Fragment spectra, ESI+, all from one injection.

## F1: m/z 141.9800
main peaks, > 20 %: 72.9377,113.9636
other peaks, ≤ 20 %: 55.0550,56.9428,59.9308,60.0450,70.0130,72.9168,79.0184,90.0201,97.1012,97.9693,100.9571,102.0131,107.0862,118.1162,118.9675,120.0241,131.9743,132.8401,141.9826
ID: Likely inorganic or metal-containing ion. RT 14.6 min.

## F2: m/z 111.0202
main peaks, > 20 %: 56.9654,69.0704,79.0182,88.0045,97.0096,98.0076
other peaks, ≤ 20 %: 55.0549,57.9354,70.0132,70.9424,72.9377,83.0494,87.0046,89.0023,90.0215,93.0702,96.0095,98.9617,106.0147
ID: Ion formula probably C2H8O3P+. Much of the strong signal is not assigned to this ion. RT 14.6 min.

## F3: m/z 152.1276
main peaks, > 20 %: 73.0653 [C4H9O+ (loss of C2H9NO2)],89.0600 [C4H9O2+ (loss of C2H9NO)],111.9684,135.1013 [C6H15O3+ (loss of NH3)]
other peaks, ≤ 20 %: 59.0498 [C3H7O+ (loss of C3H11NO2)],70.9423,70.9583,74.0686,81.0703,88.9528,90.0635,93.0701,95.0494,95.0859,97.0651,107.0857,109.1013,111.0442,111.0806,115.9642,117.0909 [C6H13O2+ (loss of H2O + NH3)],125.0594,129.9783,135.0799,136.1053
ID: [M+NH4]+ of C6H14O3; a weak lead is 2-(2-Ethoxyethoxy)ethanol, CCOCCOCCO or something close to it. Likely class: Organooxygen compounds. RT 14.6 min.
Structure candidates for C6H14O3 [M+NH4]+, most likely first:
  2-(2-Ethoxyethoxy)ethanol, CCOCCOCCO: 0.38
  none of these: 0.62

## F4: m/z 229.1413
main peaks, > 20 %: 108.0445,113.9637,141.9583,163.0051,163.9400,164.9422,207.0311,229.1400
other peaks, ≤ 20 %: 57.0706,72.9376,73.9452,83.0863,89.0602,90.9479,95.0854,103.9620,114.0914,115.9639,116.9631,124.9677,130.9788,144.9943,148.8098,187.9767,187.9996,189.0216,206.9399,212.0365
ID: Ion formula probably C10H22NaO4+. This ion alone may not settle the call. Much of the strong signal is not assigned to this ion. RT 14.5 min.

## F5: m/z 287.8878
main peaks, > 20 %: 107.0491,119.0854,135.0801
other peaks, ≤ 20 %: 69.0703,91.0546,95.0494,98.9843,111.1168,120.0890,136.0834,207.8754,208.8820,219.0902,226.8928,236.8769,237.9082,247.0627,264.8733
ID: Small ions: 69.0703 C5H9+. RT 14.6 min.

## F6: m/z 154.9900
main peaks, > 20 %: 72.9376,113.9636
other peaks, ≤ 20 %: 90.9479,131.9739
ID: Likely inorganic or metal-containing ion. RT 14.6 min.

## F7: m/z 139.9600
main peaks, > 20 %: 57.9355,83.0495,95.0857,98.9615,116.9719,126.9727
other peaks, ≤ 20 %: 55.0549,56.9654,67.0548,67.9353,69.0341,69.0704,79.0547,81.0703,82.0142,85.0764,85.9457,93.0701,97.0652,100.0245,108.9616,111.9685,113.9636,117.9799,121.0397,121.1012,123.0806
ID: Not annotated. RT 14.6 min.

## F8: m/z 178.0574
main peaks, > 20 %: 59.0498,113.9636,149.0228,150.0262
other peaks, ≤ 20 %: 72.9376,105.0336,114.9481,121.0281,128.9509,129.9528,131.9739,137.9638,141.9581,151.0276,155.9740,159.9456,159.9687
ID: Ion formula probably C10H9O3+. The selected precursor is its M+1 isotope peak. RT 14.5 min.

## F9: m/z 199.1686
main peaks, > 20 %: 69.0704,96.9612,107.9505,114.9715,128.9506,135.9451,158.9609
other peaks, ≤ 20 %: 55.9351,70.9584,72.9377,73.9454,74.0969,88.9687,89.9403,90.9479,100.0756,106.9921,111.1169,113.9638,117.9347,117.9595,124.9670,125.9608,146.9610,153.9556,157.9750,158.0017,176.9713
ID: Ion formula probably C12H23O2+. Much of the strong signal is not assigned to this ion. RT 14.5 min.

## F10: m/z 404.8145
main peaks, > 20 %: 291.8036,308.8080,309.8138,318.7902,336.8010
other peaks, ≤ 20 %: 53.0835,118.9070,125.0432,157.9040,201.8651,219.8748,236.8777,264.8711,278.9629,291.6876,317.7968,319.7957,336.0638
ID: Likely inorganic or metal-containing ion. RT 14.6 min.

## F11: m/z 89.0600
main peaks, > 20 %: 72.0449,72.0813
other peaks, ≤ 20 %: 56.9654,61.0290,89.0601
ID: Ion formula C4H9O2+; adduct and structure open. A better scan would help confirm this. Much of the strong signal is not assigned to this ion. RT 14.5 min.

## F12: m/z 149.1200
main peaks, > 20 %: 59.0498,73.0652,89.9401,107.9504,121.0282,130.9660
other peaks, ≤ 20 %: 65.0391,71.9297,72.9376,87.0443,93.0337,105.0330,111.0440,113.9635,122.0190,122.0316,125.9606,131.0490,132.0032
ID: No annotation. RT 14.6 min.

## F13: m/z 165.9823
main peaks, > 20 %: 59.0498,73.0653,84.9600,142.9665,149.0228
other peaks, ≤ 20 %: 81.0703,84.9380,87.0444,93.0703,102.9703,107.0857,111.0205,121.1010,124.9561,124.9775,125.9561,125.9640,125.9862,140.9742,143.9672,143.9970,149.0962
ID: Likely inorganic or metal-containing ion. RT 14.6 min.

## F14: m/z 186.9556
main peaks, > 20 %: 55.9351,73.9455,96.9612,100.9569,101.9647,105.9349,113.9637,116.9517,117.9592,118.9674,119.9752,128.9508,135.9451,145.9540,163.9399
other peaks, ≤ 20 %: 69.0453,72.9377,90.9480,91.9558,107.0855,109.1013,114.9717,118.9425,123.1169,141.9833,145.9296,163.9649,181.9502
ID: Likely inorganic or metal-containing ion. RT 14.6 min.

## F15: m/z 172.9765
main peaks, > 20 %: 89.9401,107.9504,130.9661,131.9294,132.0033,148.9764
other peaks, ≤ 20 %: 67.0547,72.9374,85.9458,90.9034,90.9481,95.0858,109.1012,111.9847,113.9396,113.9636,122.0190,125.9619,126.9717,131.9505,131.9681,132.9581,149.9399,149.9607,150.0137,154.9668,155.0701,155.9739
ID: Likely inorganic or metal-containing ion. RT 14.6 min.

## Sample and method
Listed for the study as a whole: Bacteria, Fungi
Instrument: Q Exactive Plus
Study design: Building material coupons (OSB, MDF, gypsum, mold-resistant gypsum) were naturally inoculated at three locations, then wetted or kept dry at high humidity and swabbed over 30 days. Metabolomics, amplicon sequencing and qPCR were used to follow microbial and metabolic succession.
Material: building material coupon swab
Setting: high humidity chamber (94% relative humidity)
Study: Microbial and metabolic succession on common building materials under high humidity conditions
